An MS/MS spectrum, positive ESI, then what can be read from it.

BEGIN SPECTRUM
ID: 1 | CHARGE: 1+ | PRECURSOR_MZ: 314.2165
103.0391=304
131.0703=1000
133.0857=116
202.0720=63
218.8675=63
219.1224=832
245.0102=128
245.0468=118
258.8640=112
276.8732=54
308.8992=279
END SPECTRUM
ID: Low-mass fragments fit 103.0391 C4H7O3+. Formula: undetermined. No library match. Observed at 33 s.

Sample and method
Instrument: qExactive
Run details: method: C18 reversed phase, positive mode, QExactive, data-dependent MS/MS; run type: blank
Title: Fermentation Festival Samples GNPS
